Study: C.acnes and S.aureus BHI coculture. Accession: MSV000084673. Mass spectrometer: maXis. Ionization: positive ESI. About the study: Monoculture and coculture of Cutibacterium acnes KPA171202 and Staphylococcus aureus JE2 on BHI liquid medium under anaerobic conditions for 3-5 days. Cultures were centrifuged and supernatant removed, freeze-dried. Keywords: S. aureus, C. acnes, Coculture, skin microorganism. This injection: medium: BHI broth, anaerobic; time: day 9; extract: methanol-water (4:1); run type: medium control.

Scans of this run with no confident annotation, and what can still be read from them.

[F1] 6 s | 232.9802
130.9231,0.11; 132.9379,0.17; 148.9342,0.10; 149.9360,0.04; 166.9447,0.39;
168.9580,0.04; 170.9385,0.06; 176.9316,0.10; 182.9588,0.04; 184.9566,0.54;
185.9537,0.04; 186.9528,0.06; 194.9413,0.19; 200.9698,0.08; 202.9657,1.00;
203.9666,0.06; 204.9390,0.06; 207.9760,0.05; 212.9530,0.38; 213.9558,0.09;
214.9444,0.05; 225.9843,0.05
Likely inorganic or metal-containing ion.

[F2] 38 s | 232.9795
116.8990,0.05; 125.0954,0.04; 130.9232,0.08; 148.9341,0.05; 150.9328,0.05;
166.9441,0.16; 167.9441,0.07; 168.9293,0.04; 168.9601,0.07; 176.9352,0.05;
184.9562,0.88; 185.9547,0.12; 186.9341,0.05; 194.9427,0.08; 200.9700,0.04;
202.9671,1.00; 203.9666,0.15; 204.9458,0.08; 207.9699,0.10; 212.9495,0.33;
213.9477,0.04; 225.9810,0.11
Likely inorganic or metal-containing ion.

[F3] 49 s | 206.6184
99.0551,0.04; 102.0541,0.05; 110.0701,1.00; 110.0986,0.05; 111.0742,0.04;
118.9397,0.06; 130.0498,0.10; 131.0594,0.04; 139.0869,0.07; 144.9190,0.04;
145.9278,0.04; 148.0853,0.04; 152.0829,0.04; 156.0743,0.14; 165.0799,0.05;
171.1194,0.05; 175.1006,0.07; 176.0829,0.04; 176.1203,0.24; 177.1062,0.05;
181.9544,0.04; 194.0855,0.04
Not annotated.

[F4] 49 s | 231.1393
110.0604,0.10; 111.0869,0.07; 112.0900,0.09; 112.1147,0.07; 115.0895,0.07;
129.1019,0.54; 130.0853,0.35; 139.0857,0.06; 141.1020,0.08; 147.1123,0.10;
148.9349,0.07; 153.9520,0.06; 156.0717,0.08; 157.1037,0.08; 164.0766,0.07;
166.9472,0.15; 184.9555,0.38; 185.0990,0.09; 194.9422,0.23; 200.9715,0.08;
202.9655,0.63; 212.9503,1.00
Not annotated.

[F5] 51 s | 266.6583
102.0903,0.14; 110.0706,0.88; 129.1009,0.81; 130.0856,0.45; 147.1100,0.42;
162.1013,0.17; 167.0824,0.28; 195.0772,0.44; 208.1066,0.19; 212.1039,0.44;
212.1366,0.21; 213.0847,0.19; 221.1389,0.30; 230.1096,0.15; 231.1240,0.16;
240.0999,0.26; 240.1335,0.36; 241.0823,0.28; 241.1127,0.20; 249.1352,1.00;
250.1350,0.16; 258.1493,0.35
No annotation.

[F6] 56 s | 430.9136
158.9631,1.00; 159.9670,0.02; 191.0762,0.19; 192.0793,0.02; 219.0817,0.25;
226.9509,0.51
Likely salt cluster ion: C6O6F9Na4+.

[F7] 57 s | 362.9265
129.0979,0.03; 137.0706,0.04; 143.0328,0.04; 158.9630,1.00 <C6H3Cl2N+•>; 159.0497,0.07;
173.0407,0.03; 177.0653,0.05; 191.0757,0.25; 195.1097,0.03; 202.0537,0.05;
210.0970,0.03; 211.1479,0.03; 214.0971,0.05; 215.1046,0.06; 219.0811,0.21;
226.9517,0.39; 244.1438,0.04; 272.1327,0.04; 273.1458,0.23; 274.1487,0.07;
285.1453,0.04; 318.1506,0.11
Tentative composition C11H6Cl3N4O2S+.

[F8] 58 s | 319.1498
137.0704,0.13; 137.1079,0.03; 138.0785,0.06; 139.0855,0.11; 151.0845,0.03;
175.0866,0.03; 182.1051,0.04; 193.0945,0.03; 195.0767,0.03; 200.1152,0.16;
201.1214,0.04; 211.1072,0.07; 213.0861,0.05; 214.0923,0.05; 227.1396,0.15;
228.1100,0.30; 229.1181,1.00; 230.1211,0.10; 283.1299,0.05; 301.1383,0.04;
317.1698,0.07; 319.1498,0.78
Ranked ion formulas (unconfirmed): C13H23N2O7+ (59% of fragment height). The first would be C13H22N2O7 as [M+H]+. Assuming C13H23N2O7+: main product ions: 229.1181 C10H17N2O4+, 213.0861 C9H13N2O4+, 211.1072 C10H15N2O3+, 139.0855 C7H11N2O+, 137.0704 C7H9N2O+. Precursor loses C6H12O6 to 139.0855.

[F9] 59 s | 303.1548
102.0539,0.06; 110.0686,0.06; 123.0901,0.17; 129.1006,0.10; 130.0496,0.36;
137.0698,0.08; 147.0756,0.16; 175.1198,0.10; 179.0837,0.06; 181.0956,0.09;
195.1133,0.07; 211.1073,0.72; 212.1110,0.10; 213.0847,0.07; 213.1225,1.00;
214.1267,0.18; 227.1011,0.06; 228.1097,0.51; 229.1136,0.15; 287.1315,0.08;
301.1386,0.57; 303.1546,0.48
Ranked ion formulas (unconfirmed): C13H23N2O6+ (67% of fragment height). Small ions: 147.0756 C5H11N2O3+, 130.0496 C5H8NO3+, 102.0539 C4H8NO2+.

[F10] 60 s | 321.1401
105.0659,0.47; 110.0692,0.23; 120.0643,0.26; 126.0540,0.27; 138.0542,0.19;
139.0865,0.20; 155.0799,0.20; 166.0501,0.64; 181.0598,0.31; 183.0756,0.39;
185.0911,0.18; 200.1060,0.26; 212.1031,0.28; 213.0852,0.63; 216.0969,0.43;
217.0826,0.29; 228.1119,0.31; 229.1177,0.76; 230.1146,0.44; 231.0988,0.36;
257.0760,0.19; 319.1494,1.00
Small ions: 139.0865 C7H11N2O+, 138.0542 C7H8NO2+, 120.0643 C4H10NO3+, 105.0659 C3H9N2O2+.

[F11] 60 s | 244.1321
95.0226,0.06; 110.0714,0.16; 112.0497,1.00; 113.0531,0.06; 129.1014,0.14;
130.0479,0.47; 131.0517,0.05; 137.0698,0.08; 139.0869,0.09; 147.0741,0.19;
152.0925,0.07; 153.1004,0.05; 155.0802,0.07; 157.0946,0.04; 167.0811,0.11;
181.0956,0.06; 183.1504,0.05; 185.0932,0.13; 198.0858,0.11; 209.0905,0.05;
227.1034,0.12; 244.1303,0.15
Small ions: 152.0925 C6H10N5+.

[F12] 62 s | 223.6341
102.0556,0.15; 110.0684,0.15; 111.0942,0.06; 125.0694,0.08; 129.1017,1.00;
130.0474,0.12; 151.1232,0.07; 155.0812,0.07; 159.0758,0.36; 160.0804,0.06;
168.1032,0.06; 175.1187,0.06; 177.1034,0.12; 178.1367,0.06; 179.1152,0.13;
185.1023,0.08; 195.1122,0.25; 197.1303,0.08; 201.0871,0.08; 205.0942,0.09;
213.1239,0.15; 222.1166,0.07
No annotation.

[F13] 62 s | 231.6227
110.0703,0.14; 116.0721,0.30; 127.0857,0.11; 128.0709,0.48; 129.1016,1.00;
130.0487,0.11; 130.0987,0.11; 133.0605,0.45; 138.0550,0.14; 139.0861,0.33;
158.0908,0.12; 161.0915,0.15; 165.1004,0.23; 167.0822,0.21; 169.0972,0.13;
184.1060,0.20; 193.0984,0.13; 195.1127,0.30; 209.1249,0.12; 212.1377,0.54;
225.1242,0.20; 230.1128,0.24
Unknown.

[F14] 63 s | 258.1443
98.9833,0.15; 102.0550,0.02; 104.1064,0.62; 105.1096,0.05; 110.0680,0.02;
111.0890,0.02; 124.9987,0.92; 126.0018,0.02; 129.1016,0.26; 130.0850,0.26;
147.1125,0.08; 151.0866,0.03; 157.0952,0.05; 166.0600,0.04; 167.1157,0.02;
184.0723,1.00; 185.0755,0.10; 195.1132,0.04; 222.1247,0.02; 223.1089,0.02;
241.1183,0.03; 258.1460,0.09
Precursor loses C5H7NO3 to 129.1016. Small ions: 147.1125 C6H15N2O2+, 129.1016 C6H13N2O+, 104.1064 C5H14NO+. Commonly read as 104.1064 (choline), though other structures fit.

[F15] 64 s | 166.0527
100.0387,0.13 <C4H6NO2+ (loss of CH6OS)>; 101.0032,0.09; 102.0536,1.00 <C4H8NO2+ (loss of CH4OS)>; 103.0581,0.15; 109.0653,0.05;
110.0727,0.11; 115.0824,0.04; 119.0503,0.05; 121.0297,0.04; 123.0573,0.04;
131.0719,0.04; 133.0443,0.07; 138.1318,0.04; 149.0262,0.79 <C5H9O3S+ (loss of NH3)>; 150.0287,0.16;
151.0206,0.08; 154.9386,0.05
Tentative composition C5H12NO3S+. The call may need more than this one scan.
Candidates for C5H11NO3S [M+H]+, with the chance of each: 33% Methionine sulfoxide, C[S+]([O-])CCC(N)C(=O)O; 67% none of these

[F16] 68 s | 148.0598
98.9795,0.06; 101.0166,0.31; 101.0709,0.05; 102.0553,1.00 <C4H8NO2+ (loss of CH2O2)>; 103.0554,0.20;
106.0501,0.05 <C3H8NO3+ (loss of C2H2O)>; 114.0262,0.05; 115.9890,0.05; 119.0894,0.05; 120.0813,0.20;
130.0493,0.34 <C5H8NO3+ (loss of H2O)>; 131.0531,0.18
Tentatively glutamic acid, NC(CCC(=O)O)C(=O)O (C5H9NO4, [M+H]+).
Candidates for C5H9NO4 [M+H]+, with the chance of each: 55% glutamic acid, NC(CCC(=O)O)C(=O)O; 18% threo-beta-Methylaspartic acid, CC(C(=O)O)C(N)C(=O)O; 5% 5-Hydroxy-4-oxo-norvaline, NC(CC(=O)CO)C(=O)O; 22% none of these

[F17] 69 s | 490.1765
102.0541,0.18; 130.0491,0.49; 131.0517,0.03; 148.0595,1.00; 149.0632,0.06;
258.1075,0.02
Likely magnesium adduct ion: MgC17H30N4O11+.

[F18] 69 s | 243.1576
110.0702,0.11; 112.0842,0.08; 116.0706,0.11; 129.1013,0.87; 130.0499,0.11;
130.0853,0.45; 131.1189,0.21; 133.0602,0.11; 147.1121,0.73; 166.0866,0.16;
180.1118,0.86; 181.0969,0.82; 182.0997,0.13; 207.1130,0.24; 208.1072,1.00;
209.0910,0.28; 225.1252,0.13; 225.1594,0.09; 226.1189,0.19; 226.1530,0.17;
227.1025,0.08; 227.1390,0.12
Small ions: 110.0702 C5H8N3+.

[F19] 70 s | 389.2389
101.1070,0.02; 129.1015,1.00 <C6H13N2O+>; 130.0486,0.03; 130.1055,0.07; 148.0590,0.08 <C5H10NO4+>;
152.1427,0.08 <C10H18N+>; 169.1686,0.03; 175.1183,0.03; 197.1647,0.55 <C11H21N2O+>; 198.1678,0.04;
214.1907,0.15 <C11H24N3O+>; 222.1239,0.03; 224.1745,0.11 <C12H22N3O+>; 225.1600,0.07; 240.1353,0.06;
242.1866,0.12; 252.1441,0.03; 259.1293,0.03; 261.1436,0.12 <C11H21N2O5+>; 276.1540,0.04;
372.2157,0.03; 389.2396,0.18 <C17H33N4O6+ precursor>
[M+H]+ of C17H32N4O6; a weak lead is Lys-Ile-Glu, CCC(C)C(NC(=O)C(N)CCCCN)C(=O)NC(CCC(=O)O)C(=O)O or something close to it. Class: Polypeptides.
Candidates for C17H32N4O6 [M+H]+, with the chance of each: 8% Lys-Leu-Glu, CC(C)CC(NC(=O)C(N)CCCCN)C(=O)NC(CCC(=O)O)C(=O)O; 6% Lys-Ile-Glu, CCC(C)C(NC(=O)C(N)CCCCN)C(=O)NC(CCC(=O)O)C(=O)O; 86% none of these

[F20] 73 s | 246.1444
110.0690,0.53; 116.0320,0.20; 116.0692,0.16 <C5H10NO2+>; 118.0841,0.13; 120.0787,0.07;
124.0723,0.10; 129.1008,0.11 <C6H13N2O+>; 130.0490,0.13 <C5H8NO3+>; 133.0605,1.00 <C4H9N2O3+>; 138.0690,0.10;
143.1181,0.09 <C7H15N2O+>; 175.1110,0.17; 176.1174,0.14; 181.0987,0.11; 183.1467,0.08;
184.1194,0.07; 195.1143,0.08; 209.0898,0.08; 210.0641,0.10; 227.1022,0.08;
229.1188,0.12; 231.1203,0.20
Tentative composition C10H20N3O4+.

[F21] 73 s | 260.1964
104.1100,0.06; 110.0709,0.09 <C5H8N3+>; 112.0378,0.04; 112.0854,0.04; 124.9969,0.06;
129.1021,0.20 <C6H13N2O+>; 130.0492,1.00 <C5H8NO3+>; 130.0856,0.09 <C6H12NO2+>; 131.0522,0.06; 136.0364,0.04;
141.0994,0.04; 147.0753,0.34 <C5H11N2O3+>; 147.1115,0.06 <C6H15N2O2+>; 157.1025,0.04; 180.0611,0.04;
195.1096,0.04; 197.1627,0.04; 198.1126,0.07; 199.1068,0.04; 216.1242,0.13;
243.1694,0.07 <C12H23N2O3+ (loss of NH3)>; 244.1179,0.04
Likely formula C12H25N3O3 ([M+H]+, ion C12H26N3O3+).

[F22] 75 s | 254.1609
98.0596,0.06 <C5H8NO+>; 125.0703,0.13 <C6H9N2O+>; 166.1330,0.02; 167.1172,0.27 <C9H15N2O+ (loss of C2H5N3O)>; 168.1206,0.03;
194.1277,0.11 <C10H16N3O+ (loss of CH4N2O)>; 195.1121,1.00 <C10H15N2O2+ (loss of CH5N3)>; 196.1150,0.12; 254.1603,0.11 <C11H20N5O2+ precursor>
[M+H]+ of C11H19N5O2; a weak lead is Verpacamide A, NC(N)=NCCCC1NC(=O)C2CCCN2C1=O or something close to it.
Candidates for C11H19N5O2 [M+H]+, with the chance of each: 59% Verpacamide A, NC(N)=NCCCC1NC(=O)C2CCCN2C1=O; 41% none of these
